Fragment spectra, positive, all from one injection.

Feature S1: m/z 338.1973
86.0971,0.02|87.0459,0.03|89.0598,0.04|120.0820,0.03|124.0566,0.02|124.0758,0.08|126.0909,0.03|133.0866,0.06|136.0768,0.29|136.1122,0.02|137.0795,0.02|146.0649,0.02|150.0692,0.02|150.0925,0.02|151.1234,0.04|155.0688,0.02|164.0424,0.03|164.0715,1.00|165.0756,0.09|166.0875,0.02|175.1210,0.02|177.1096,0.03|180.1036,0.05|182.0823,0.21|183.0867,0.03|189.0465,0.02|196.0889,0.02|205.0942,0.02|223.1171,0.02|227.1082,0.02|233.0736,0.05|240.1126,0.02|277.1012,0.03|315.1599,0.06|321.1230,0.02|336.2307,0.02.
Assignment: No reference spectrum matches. Candidate ion formulas, none certain: C15H32NO5S+ (score 0.12, explains 78%). Elutes at 3.4 min.

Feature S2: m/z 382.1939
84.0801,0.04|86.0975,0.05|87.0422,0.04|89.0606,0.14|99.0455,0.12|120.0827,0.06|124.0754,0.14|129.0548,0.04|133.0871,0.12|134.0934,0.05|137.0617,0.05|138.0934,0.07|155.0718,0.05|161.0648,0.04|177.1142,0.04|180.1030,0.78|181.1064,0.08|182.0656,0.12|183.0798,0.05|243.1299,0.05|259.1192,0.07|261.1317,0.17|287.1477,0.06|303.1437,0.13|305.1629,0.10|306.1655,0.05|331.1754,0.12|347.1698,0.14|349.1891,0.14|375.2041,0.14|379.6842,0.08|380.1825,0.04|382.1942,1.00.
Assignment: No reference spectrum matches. Formula: undetermined. Low-mass fragments fit 89.0606 C4H9O2+, 87.0422 C4H7O2+, 86.0975 C5H12N+. Elutes at 3.5 min.

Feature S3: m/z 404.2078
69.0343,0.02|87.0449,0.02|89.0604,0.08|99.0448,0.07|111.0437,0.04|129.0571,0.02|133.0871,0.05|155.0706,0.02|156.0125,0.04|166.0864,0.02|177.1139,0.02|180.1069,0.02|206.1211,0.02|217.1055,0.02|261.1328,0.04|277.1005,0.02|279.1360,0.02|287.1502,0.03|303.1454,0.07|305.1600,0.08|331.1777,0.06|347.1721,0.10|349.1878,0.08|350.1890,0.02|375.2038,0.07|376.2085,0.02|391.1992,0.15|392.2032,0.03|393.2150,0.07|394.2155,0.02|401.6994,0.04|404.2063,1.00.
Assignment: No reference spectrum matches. Candidate ion formulas, none certain: C22H30NO6+ (score 0.19, explains 83%). Low-mass fragments fit 99.0448 C5H7O2+, 89.0604 C4H9O2+, 87.0449 C4H7O2+. Elutes at 3.6 min.

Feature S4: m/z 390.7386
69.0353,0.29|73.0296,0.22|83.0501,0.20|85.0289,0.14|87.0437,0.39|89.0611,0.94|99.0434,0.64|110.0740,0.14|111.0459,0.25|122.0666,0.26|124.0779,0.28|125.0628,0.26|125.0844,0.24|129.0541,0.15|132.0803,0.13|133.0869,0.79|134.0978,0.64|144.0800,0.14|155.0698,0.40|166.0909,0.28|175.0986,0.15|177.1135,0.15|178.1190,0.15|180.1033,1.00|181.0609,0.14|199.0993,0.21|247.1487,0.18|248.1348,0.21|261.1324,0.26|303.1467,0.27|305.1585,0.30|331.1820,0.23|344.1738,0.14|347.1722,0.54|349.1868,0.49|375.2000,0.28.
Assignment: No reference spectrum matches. Formula: undetermined. Low-mass fragments fit 144.0800 C10H10N+, 132.0803 C9H10N+, 87.0437 C4H7O2+, 85.0289 C4H5O2+, 83.0501 C5H7O+. Elutes at 3.6 min.

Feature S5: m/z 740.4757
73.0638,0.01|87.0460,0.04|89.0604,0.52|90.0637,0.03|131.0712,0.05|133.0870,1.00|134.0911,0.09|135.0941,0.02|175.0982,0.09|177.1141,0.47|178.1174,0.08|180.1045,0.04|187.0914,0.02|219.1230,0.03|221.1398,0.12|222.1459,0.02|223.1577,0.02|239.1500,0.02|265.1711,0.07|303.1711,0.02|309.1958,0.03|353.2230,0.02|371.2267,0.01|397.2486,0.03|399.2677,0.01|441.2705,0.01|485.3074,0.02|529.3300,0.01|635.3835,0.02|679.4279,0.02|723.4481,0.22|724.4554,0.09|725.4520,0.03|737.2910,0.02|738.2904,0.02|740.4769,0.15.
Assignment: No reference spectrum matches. Formula: undetermined. Losses from the precursor: NH3 to 723.4481. Low-mass fragments fit 89.0604 C4H9O2+. Elutes at 3.6 min.

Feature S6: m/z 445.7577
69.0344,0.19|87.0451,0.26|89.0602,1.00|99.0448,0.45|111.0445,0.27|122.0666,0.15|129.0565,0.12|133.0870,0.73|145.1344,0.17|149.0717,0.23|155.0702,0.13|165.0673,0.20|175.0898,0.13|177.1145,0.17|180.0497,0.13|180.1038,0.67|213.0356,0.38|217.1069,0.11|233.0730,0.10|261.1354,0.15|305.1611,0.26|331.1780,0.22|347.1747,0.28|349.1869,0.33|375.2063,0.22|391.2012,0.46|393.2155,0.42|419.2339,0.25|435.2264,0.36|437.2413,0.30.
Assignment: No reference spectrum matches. Formula: undetermined. Low-mass fragments fit 99.0448 C5H7O2+, 89.0602 C4H9O2+, 87.0451 C4H7O2+, 69.0344 C4H5O+. Elutes at 3.7 min.

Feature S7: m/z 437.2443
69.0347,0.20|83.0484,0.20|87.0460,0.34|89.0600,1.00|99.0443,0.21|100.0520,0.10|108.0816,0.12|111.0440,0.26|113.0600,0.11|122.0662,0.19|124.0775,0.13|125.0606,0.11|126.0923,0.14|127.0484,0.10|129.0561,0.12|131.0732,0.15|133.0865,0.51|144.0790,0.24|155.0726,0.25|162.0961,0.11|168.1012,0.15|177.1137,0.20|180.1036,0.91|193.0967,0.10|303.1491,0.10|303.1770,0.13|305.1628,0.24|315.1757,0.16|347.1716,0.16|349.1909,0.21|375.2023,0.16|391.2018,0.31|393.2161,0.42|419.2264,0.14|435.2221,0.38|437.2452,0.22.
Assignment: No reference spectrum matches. Formula: undetermined. Losses from the precursor: C2H6O to 391.2018. Low-mass fragments fit 108.0816 C7H10N+, 89.0600 C4H9O2+, 69.0347 C4H5O+. Elutes at 3.7 min.

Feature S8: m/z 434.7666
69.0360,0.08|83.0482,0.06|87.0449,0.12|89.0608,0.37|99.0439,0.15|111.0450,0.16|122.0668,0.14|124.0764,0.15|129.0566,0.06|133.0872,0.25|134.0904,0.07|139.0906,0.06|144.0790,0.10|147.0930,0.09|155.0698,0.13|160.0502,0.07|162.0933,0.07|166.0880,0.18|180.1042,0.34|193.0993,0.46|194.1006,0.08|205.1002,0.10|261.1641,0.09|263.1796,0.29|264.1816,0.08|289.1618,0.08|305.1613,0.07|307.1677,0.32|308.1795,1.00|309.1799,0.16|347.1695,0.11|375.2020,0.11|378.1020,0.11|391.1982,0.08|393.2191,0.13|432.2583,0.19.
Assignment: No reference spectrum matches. Formula: undetermined. Low-mass fragments fit 124.0764 C7H10NO+, 111.0450 C6H7O2+, 89.0608 C4H9O2+, 87.0449 C4H7O2+. Elutes at 3.7 min.

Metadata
Species: Homo sapiens
MS platform: maXis
Preparation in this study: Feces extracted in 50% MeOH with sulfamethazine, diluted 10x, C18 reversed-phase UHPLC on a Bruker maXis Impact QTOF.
Run details: method: C18 RP-UHPLC, Bruker maXis Impact; material: feces; treatment: no buffer; clinical group: HIV infection with opioid and methamphetamine addiction; extract: 50% methanol
Title: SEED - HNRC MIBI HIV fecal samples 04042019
